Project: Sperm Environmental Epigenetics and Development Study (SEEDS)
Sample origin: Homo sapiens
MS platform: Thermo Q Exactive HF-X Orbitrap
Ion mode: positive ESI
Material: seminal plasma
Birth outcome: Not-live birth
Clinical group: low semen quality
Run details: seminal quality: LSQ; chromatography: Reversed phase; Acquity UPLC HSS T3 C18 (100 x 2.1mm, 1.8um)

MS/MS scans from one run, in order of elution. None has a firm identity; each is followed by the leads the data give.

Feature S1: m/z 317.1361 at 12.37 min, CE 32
81.070:35[C6H9+] 91.055:25[C7H7+] 93.070:33[C7H9+] 95.085:40[C7H11+] 105.070:40[C8H9+] 107.086:27[C8H11+] 119.086:64[C9H11+ (loss of C7H11NaO5)] 121.066:27[C8H9O+ (loss of C8H13NaO4)] 131.086:45[C10H11+ (loss of C6H11NaO5)] 133.101:42[C10H13+ (loss of C6H9NaO5)] 145.101:39[C11H13+ (loss of C5H9NaO5)] 147.081:33[C10H11O+ (loss of C6H11NaO4)] 159.081:26[C11H11O+ (loss of C5H11NaO4)] 159.118:48[C12H15+ (loss of C4H7NaO5)] 161.134:32[C12H17+ (loss of C4H5NaO5)] 171.117:26[C13H15+ (loss of C3H7NaO5)] 173.133:32[C13H17+ (loss of C3H5NaO5)] 183.118:29[C14H15+ (loss of C2H7NaO5)] 201.127:81[C14H17O+ (loss of C2H5NaO4)] 215.145:41 253.198:27 257.192:26 271.206:74 275.200:32 281.190:56 289.215:104 299.201:278 317.137:999[precursor]
C16H22NaO5+; most likely C16H22O5 as [M+Na]+. No structure assigned. The spectrum may be mixed.

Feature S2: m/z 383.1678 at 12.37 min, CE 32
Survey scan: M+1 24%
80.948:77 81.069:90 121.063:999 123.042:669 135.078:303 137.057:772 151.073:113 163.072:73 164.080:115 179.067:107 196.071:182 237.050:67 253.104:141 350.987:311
Formula candidates: C17H28NaO8+ (score 0.66, explains 65%). Top candidate: [M+Na]+ of C17H28O8. Under C17H28NaO8+: main product ions: 253.104 C11H18NaO5+, 151.073 C7H12NaO2+, 137.057 C6H10NaO2+, 135.078 C7H12NaO+, 123.042 C5H8NaO2+, 121.063 C6H10NaO+, 81.069 C6H9+.

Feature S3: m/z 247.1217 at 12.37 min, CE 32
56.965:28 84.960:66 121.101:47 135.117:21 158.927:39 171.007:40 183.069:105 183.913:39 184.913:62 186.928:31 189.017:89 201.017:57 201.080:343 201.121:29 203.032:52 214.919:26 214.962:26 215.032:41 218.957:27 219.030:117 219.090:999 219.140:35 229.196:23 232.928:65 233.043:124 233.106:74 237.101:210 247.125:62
Precursor loses C2H4 to 219.090, C2H6O to 201.080. The spectrum may be mixed.

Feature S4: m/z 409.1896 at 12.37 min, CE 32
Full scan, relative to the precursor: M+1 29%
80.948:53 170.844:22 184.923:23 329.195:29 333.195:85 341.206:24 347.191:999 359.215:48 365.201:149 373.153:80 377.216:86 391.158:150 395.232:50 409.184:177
Precursor loses CO2 to 365.201. Formula candidates: C18H35O6P2+ (score 0.09, explains 43%).

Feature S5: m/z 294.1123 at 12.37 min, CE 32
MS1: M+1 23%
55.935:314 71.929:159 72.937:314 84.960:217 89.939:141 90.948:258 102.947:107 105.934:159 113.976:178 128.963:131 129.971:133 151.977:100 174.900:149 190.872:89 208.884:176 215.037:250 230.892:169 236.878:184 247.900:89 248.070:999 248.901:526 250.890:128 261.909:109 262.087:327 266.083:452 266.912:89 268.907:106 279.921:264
Reads as iron adduct ion (FeC11H26O5+).

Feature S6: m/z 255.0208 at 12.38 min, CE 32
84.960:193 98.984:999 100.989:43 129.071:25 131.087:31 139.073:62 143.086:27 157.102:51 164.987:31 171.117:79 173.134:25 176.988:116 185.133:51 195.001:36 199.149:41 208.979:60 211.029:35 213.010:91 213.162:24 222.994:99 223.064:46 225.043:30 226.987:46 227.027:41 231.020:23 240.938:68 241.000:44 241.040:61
Unassigned. The spectrum may be mixed.

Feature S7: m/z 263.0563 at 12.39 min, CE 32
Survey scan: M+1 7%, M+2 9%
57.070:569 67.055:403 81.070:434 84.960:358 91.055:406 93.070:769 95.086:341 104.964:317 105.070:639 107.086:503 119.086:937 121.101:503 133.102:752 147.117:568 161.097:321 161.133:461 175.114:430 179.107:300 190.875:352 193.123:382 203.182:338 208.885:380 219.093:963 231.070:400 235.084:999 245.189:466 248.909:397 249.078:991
Reads as inorganic or metal-containing ion. A better scan would help confirm this.

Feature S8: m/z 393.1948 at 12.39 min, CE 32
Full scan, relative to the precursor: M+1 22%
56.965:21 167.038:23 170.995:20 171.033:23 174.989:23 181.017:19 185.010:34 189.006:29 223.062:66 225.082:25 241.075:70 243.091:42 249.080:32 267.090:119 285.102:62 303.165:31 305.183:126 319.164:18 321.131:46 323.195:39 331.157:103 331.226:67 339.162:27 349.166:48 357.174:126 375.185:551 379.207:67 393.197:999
Precursor loses H2O to 375.185, 2 H2O to 357.174.

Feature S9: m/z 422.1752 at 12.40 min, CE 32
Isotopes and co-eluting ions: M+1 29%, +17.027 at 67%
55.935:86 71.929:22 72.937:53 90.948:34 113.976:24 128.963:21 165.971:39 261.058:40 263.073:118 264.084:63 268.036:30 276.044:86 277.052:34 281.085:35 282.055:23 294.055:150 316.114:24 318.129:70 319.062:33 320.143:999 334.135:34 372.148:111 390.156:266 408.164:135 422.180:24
Reads as iron adduct ion (FeC16H35N4O3Cl+).

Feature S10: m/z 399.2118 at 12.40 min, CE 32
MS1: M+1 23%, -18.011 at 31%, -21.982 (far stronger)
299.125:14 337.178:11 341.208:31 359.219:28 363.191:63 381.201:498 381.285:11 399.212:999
Precursor loses H2O to 381.201, 2 H2O to 363.191.

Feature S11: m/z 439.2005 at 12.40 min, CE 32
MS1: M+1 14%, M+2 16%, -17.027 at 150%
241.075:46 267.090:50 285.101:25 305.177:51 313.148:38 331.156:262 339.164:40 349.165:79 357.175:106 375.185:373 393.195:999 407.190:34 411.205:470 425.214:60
Precursor loses CO to 411.205, CH2O2 to 393.195, CH2O2 + H2O to 375.185.

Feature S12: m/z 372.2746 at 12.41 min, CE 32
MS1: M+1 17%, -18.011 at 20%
67.054:170[C5H7+] 81.070:187[C6H9+] 93.070:97[C7H9+] 95.086:183[C7H11+] 107.085:78[C8H11+] 109.101:106[C8H13+] 123.117:86[C9H15+] 131.086:79[C10H11+] 133.102:79[C10H13+] 137.132:73[C10H17+] 145.101:77[C11H13+] 159.118:104[C12H15+] 173.132:100[C13H17+ (loss of C7H21NO5)] 175.149:70[C13H19+ (loss of C7H19NO5)] 177.128:122[C12H17O+ (loss of C8H21NO4)] 185.132:89[C14H17+ (loss of C6H21NO5)] 203.143:148[C14H19O+ (loss of C6H19NO4)] 255.212:74[C19H27+ (loss of CH11NO5)] 265.216:300[C17H29O2+ (loss of C3H9NO3)] 273.221:149 275.201:128[C18H27O2+ (loss of C2H11NO3)] 277.215:77 283.205:122 289.215:208 291.233:143[C19H31O2+ (loss of CH7NO3)] 301.216:999[C20H29O2+ (loss of H9NO3)] 319.227:739[C20H31O3+ (loss of 2 H2O + NH3)] 337.237:287[C20H33O4+ (loss of H2O + NH3)]
C20H38NO5+; most likely C20H34O5 as [M+NH4]+. No structure assigned. Class: Fatty Acyls.
Chance of each structure for C20H34O5 [M+NH4]+: alprostadil, CCCCCC(O)C=CC1C(O)CC(=O)C1CCCCCCC(=O)O: 30%; CCCCCC1C(=O)CC(O)C1C=CC(O)CCCCCCC(=O)O: 6%; Prostaglandin H1, CCCCCC(O)C=CC1C2CC(OO2)C1CCCCCCC(=O)O: 5%; CCCCCC(O)C=CC1CC(O)C(=O)C1CCCCCCC(=O)O: 5%; none of these: 54%

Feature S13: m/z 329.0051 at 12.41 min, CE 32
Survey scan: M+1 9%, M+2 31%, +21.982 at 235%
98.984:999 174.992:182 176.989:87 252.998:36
Tentative composition C9H19Cl3O4P+. What was isolated is the M+2 isotope of that ion.

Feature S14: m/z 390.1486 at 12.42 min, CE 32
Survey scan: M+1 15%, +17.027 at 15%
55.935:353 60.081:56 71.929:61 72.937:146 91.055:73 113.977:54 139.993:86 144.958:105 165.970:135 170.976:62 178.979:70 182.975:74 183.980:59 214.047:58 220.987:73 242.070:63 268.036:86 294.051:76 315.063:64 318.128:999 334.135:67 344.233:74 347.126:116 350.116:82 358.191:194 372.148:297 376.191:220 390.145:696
By mass alone: 91.055 C7H7+, 60.081 C3H10N+.

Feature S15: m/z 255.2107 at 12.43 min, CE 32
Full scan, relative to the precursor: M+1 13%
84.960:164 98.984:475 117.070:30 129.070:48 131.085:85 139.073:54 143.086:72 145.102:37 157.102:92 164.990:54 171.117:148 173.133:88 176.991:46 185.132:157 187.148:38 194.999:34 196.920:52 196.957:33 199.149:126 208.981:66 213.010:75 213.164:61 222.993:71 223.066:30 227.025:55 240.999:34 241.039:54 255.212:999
Ion formula C19H27+; adduct and structure open. A better scan would help confirm this.

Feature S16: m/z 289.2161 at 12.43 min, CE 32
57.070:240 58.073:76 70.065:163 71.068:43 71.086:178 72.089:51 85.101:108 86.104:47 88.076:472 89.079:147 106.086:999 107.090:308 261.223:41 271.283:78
By mass alone: 88.076 C4H10NO+, 85.101 C6H13+, 71.086 C5H11+, 70.065 C4H8N+, 57.070 C4H9+. The spectrum may be mixed.

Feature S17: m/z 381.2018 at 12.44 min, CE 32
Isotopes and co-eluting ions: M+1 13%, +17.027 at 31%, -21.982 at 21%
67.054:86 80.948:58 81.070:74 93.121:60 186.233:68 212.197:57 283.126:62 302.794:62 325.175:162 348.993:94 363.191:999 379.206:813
Precursor loses H2O to 363.191. By mass alone: 81.070 C6H9+, 67.054 C5H7+.

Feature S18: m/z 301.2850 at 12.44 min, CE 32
81.070:57[C6H9+] 91.054:48[C7H7+] 95.085:60[C7H11+] 105.070:99[C8H9+ (loss of C9H28N2O2)] 117.070:105[C9H9+ (loss of C8H28N2O2)] 119.086:53[C9H11+ (loss of C8H26N2O2)] 129.069:89 131.086:227[C10H11+ (loss of C7H26N2O2)] 133.065:65 133.102:53[C10H13+ (loss of C7H24N2O2)] 143.086:71 145.101:130[C11H13+ (loss of C6H24N2O2)] 147.080:85 157.101:66 159.116:81[C12H15+ (loss of C5H22N2O2)] 161.133:47[C12H17+ (loss of C5H20N2O2)] 171.118:75 173.132:179 185.133:100 187.149:81 199.148:53 203.143:130 240.232:999[C15H30NO+ (loss of C2H7NO)] 255.210:55 265.195:66 273.222:94 283.206:209 301.287:162[precursor]
Tentative composition C17H37N2O2+. The spectrum may be mixed.
Chance of each structure for C17H36N2O2 [M+H]+: lauramidopropyl dimethylamine oxide, CCCCCCCCCCCC(=O)NCCC[N+](C)(C)[O-]: 40%; none of these: 60%

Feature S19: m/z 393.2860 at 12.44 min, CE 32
57.071:23 209.130:24 267.092:37 285.102:21 292.201:34 293.186:39 302.185:67 305.180:40 357.176:32 375.184:169 376.260:999[C21H34N3O3+ (loss of NH3)] 379.203:22
Tentatively CC(C)(C)C(=O)Nc1cc(NC(=O)C(C)(C)C)cc(NC(=O)C(C)(C)C)c1 (C21H33N3O3, [M+NH4]+). Class: Benzene and substituted derivatives. A better scan would help confirm this. The spectrum may be mixed.
Chance of each structure for C21H33N3O3 [M+NH4]+: CC(C)(C)C(=O)Nc1cc(NC(=O)C(C)(C)C)cc(NC(=O)C(C)(C)C)c1: 61%; N-[3,5-bis(2-methylbutanoylamino)phenyl]-2-methylbutanamide, CCC(C)C(=O)Nc1cc(NC(=O)C(C)CC)cc(NC(=O)C(C)CC)c1: 4%; none of these: 35%
